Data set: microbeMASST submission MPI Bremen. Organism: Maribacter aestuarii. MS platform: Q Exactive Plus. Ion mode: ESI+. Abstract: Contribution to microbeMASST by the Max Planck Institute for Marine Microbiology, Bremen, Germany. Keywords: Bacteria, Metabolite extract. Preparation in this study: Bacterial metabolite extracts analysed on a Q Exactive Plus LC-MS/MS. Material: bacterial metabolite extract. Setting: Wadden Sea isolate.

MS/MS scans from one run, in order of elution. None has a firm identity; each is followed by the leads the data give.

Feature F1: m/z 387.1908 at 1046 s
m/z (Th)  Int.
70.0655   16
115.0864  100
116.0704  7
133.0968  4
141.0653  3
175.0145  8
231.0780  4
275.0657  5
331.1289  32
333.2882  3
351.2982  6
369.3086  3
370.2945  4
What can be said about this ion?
Best ion formula, uncertain: C21H27N2O5+. A better scan would help confirm this. Confidence 0.66.
Assigned peaks: 331.1289 = C17H19N2O5+ (C4H8 lost); 275.0657 = C13H11N2O5+; 133.0968 = C5H13N2O2+; 116.0704 = C5H10NO2+; 115.0864 = C5H11N2O+; 70.0655 = C4H8N+

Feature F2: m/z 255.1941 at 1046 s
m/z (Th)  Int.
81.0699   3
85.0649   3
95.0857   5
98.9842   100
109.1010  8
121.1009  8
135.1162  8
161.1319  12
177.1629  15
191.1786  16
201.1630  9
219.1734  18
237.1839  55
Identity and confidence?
Ion C15H27O3+, likely [M+H]+ of C15H26O3; structure open. Confidence 0.91.
Assigned peaks: 237.1839 = C15H25O2+ (H2O lost); 219.1734 = C15H23O+ (2 H2O lost); 201.1630 = C15H21+ (3 H2O lost); 191.1786 = C14H23+ (CH2O2 + H2O lost); 177.1629 = C13H21+ (C2H6O3 lost); 161.1319 = C12H17+ (C3H10O3 lost); 135.1162 = C10H15+; 121.1009 = C9H13+; 109.1010 = C8H13+; 95.0857 = C7H11+

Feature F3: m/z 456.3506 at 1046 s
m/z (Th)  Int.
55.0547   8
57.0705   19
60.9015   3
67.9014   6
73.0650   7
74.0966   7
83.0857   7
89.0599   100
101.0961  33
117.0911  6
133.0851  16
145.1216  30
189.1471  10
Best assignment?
[M+NH4]+ of C22H46O8; best candidate, uncertain: CCCCOCCOCCOCCOCCOCCOCCOCCOCCCC. Class: Organooxygen compounds. Confidence 0.64.
Assigned peaks: 145.1216 = C8H17O2+; 133.0851 = C6H13O3+; 117.0911 = C6H13O2+; 101.0961 = C6H13O+; 89.0599 = C4H9O2+; 83.0857 = C6H11+; 73.0650 = C4H9O+; 57.0705 = C4H9+; 55.0547 = C4H7+
Structure candidates for C22H46O8 [M+NH4]+, most likely first: 64% CCCCOCCOCCOCCOCCOCCOCCOCCOCCCC; 36% something else

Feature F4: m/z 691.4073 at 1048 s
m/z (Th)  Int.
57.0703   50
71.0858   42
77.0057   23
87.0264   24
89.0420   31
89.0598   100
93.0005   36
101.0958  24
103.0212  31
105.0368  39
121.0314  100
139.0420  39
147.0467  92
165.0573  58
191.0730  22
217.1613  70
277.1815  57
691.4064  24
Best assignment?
By mass alone: 101.0958 C6H13O+, 89.0598 C4H9O2+, 71.0858 C5H11+, 57.0703 C4H9+. Possible markers: 89.0598 (polyethylene glycol unit).

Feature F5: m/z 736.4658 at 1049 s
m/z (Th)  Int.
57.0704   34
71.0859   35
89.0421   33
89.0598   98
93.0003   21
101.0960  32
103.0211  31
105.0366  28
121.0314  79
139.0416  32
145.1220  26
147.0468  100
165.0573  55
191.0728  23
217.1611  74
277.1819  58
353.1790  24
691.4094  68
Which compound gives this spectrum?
Mass differences fit C2H7N to 691.4094. By mass alone: 145.1220 C8H17O2+, 101.0960 C6H13O+, 89.0598 C4H9O2+, 71.0859 C5H11+. Possible markers: 89.0598 (polyethylene glycol unit).

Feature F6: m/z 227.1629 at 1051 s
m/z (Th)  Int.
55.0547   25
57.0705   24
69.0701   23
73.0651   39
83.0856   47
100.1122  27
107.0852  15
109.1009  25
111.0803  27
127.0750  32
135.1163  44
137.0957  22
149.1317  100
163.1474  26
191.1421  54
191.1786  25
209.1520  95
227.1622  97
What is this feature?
Mass differences fit 2 H2O to 191.1421, CH2O2 + H2O to 163.1474. By mass alone: 163.1474 C12H19+, 137.0957 C9H13O+, 135.1163 C10H15+, 127.0750 C7H11O2+, 111.0803 C7H11O+, 109.1009 C8H13+, 107.0852 C8H11+, 83.0856 C6H11+, 73.0651 C4H9O+, 69.0701 C5H9+.

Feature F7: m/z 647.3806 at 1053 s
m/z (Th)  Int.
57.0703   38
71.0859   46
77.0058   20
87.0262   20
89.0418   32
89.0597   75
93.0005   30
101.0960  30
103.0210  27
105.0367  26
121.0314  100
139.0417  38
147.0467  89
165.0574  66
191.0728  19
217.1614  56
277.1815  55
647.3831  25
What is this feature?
By mass alone: 101.0960 C6H13O+, 89.0597 C4H9O2+, 71.0859 C5H11+, 57.0703 C4H9+. Possible markers: 89.0597 (polyethylene glycol unit).

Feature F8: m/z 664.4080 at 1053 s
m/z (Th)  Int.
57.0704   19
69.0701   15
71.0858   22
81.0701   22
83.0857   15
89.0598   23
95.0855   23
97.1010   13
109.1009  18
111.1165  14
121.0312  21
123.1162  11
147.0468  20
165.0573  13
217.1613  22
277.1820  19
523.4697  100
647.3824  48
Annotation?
By mass alone: 111.1165 C8H15+, 109.1009 C8H13+, 97.1010 C7H13+, 95.0855 C7H11+, 89.0598 C4H9O2+, 83.0857 C6H11+, 81.0701 C6H9+, 71.0858 C5H11+, 69.0701 C5H9+, 57.0704 C4H9+. Possible markers: 89.0598 (polyethylene glycol unit).

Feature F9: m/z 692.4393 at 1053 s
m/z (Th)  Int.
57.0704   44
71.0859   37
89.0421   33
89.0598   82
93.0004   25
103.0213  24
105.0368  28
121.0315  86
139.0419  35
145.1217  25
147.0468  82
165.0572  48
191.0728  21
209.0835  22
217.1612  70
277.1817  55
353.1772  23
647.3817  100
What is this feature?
By mass alone: 145.1217 C8H17O2+, 89.0598 C4H9O2+, 71.0859 C5H11+. Possible markers: 89.0598 (polyethylene glycol unit).

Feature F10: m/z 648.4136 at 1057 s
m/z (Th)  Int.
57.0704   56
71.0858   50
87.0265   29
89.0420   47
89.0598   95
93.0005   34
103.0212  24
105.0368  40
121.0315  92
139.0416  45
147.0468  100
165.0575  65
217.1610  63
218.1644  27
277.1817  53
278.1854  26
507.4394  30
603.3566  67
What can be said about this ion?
Best ion formula, uncertain: C30H66NO9S2+. Confidence 0.51.
Assigned peaks: 277.1817 = C20H23N+•; 217.1610 = C12H25OS+; 165.0575 = C6H13O3S+; 147.0468 = C6H11O2S+; 139.0416 = C4H11O3S+; 121.0315 = C4H9O2S+; 105.0368 = C4H9OS+; 103.0212 = C4H7OS+; 93.0005 = C2H5O2S+; 89.0598 = C4H9O2+; 89.0420 = C4H9S+; 87.0265 = C4H7S+; 71.0858 = C5H11+; 57.0704 = C4H9+

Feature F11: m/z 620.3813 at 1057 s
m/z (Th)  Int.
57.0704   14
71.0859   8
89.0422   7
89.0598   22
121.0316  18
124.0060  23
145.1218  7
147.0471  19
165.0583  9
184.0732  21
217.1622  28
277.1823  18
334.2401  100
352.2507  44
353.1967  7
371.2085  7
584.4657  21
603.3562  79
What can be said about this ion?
Mass differences fit NH3 to 603.3562. By mass alone: 145.1218 C8H17O2+, 89.0598 C4H9O2+, 71.0859 C5H11+. Possible markers: 89.0598 (polyethylene glycol unit).

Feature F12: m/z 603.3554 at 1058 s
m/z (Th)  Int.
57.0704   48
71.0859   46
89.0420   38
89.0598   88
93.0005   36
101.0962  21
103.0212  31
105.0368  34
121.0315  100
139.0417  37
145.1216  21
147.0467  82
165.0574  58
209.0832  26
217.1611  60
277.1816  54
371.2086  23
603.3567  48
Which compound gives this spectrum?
By mass alone: 145.1216 C8H17O2+, 101.0962 C6H13O+, 89.0598 C4H9O2+, 71.0859 C5H11+. Possible markers: 89.0598 (polyethylene glycol unit).

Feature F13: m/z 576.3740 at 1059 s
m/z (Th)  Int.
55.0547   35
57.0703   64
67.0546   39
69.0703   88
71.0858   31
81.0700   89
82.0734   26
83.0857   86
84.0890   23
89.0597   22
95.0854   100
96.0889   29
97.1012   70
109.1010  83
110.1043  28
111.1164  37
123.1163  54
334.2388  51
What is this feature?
By mass alone: 111.1164 C8H15+, 109.1010 C8H13+, 97.1012 C7H13+, 95.0854 C7H11+, 89.0597 C4H9O2+, 83.0857 C6H11+, 81.0700 C6H9+, 71.0858 C5H11+, 69.0703 C5H9+, 67.0546 C5H7+, 57.0703 C4H9+, 55.0547 C4H7+. Possible markers: 89.0597 (polyethylene glycol unit).

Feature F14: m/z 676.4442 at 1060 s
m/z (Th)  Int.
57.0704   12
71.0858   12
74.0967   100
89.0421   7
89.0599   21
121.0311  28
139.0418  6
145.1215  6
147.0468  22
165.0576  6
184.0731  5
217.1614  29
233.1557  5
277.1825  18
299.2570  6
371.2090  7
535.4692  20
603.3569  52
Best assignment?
By mass alone: 89.0599 C4H9O2+, 74.0967 C4H12N+, 71.0858 C5H11+, 57.0704 C4H9+. Possible markers: 89.0599 (polyethylene glycol unit).

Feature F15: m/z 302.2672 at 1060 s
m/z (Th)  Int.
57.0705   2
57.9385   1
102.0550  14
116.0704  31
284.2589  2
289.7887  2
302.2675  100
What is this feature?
[M+H]+ of C17H35NO3; probably CCCCCCCCCCCCCNC(C(=O)O)C(C)O or a near isomer. Confidence 0.79.
Assigned peaks: 302.2675 = precursor; 284.2589 = C17H34NO2+ (H2O lost); 116.0704 = C5H10NO2+; 102.0550 = C4H8NO2+; 57.0705 = C4H9+
Structure candidates for C17H35NO3 [M+H]+, most likely first: 79% CCCCCCCCCCCCCNC(C(=O)O)C(C)O; 6% 3-hydroxy-2-(tetradecylamino)propanoic acid, CCCCCCCCCCCCCCNC(CO)C(=O)O; 15% something else

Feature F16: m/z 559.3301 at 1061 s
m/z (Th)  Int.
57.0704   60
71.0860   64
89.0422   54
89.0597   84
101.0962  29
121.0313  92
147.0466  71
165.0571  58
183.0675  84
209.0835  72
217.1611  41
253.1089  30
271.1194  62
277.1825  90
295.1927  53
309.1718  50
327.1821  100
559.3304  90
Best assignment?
By mass alone: 101.0962 C6H13O+, 89.0597 C4H9O2+. Possible markers: 89.0597 (polyethylene glycol unit).

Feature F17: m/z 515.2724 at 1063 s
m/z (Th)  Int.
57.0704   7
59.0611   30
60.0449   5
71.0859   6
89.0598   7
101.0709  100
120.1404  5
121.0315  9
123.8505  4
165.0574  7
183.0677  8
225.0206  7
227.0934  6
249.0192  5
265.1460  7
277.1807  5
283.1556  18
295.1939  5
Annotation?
By mass alone: 101.0709 C4H9N2O+, 89.0598 C4H9O2+, 71.0859 C5H11+.

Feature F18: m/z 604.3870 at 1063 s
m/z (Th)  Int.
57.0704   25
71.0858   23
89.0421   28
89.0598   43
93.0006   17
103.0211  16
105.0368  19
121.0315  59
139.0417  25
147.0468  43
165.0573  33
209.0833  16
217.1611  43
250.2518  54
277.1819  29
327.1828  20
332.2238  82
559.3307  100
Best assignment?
Mass differences fit C2H7N to 559.3307. By mass alone: 89.0598 C4H9O2+, 71.0858 C5H11+. Possible markers: 89.0598 (polyethylene glycol unit).

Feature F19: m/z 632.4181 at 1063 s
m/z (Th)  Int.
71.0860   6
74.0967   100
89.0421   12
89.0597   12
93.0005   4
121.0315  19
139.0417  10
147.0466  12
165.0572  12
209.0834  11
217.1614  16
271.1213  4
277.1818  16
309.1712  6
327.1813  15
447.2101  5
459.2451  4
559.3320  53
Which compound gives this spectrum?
By mass alone: 89.0597 C4H9O2+, 74.0967 C4H12N+, 71.0860 C5H11+.

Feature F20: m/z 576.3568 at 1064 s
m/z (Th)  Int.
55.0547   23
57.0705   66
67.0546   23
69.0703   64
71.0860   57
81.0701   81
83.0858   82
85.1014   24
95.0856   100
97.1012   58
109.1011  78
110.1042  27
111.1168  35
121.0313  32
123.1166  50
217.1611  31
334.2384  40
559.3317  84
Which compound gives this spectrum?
Mass differences fit NH3 to 559.3317. By mass alone: 111.1168 C8H15+, 109.1011 C8H13+, 97.1012 C7H13+, 95.0856 C7H11+, 85.1014 C6H13+, 83.0858 C6H11+, 81.0701 C6H9+, 69.0703 C5H9+, 67.0546 C5H7+.

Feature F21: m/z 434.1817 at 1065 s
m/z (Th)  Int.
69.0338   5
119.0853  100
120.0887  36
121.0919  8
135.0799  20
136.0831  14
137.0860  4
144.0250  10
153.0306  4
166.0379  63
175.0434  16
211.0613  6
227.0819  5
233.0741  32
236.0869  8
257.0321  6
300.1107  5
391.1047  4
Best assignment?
By mass alone: 135.0799 C9H11O+, 119.0853 C9H11+.

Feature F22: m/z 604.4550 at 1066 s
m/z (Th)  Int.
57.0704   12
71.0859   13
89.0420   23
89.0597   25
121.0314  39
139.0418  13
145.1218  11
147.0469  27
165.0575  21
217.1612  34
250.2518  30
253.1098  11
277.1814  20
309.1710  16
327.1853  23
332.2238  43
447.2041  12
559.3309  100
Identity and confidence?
Best ion formula, uncertain: C33H66NO6S+. A better scan would help confirm this. Confidence 0.76.
Assigned peaks: 327.1853 = C17H29NO3S+•; 253.1098 = C10H21O5S+; 250.2518 = C17H32N+; 217.1612 = C12H25OS+; 165.0575 = C6H13O3S+; 147.0469 = C6H11O2S+; 145.1218 = C8H17O2+; 139.0418 = C4H11O3S+; 121.0314 = C4H9O2S+; 89.0420 = C4H9S+; 71.0859 = C5H11+; 57.0704 = C4H9+
Structure candidates for C33H65NO6S [M+H]+, most likely first: 14% CC(C)CCCCCCCCCC=CC(O)C(CS(=O)(=O)O)NC(=O)C(O)CCCCCCCCCCCC(C)C (in silico); 5% CCCCCCCCCCCCC=CC(O)C(CS(=O)(=O)O)NC(=O)C(O)CCCCCCCCCCCCCC; 81% something else

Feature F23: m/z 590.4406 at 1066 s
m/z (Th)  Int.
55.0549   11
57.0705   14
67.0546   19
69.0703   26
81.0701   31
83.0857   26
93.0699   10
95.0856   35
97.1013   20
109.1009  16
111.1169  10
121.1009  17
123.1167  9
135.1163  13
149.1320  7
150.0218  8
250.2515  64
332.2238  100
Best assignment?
Best ion formula, uncertain: C32H64NO6S+. Confidence 0.81.
Assigned peaks: 150.0218 = C4H8NO3S+; 149.1320 = C11H17+; 135.1163 = C10H15+; 121.1009 = C9H13+; 111.1169 = C8H15+; 109.1009 = C8H13+; 97.1013 = C7H13+; 95.0856 = C7H11+; 93.0699 = C7H9+; 83.0857 = C6H11+; 81.0701 = C6H9+; 69.0703 = C5H9+; 67.0546 = C5H7+; 57.0705 = C4H9+; 55.0549 = C4H7+

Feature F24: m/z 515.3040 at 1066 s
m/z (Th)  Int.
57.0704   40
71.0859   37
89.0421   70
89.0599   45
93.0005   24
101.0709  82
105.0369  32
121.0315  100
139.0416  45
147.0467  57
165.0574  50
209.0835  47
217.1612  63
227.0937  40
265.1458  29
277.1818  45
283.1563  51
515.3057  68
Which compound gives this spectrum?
By mass alone: 101.0709 C4H9N2O+, 89.0599 C4H9O2+, 71.0859 C5H11+. Possible markers: 89.0599 (polyethylene glycol unit).

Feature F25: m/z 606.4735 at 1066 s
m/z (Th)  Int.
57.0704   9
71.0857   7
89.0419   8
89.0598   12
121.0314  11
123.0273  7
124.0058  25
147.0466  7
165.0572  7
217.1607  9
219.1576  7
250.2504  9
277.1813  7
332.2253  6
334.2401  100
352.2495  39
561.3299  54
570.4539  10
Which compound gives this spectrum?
Best ion formula, uncertain: C33H68NO6S+. Confidence 0.84.
Assigned peaks: 570.4539 = C33H64NO4S+ (2 H2O lost); 334.2401 = C17H36NO3S+; 332.2253 = C17H34NO3S+; 165.0572 = C6H13O3S+; 147.0466 = C6H11O2S+; 124.0058 = C2H6NO3S+; 121.0314 = C4H9O2S+; 89.0419 = C4H9S+; 71.0857 = C5H11+; 57.0704 = C4H9+
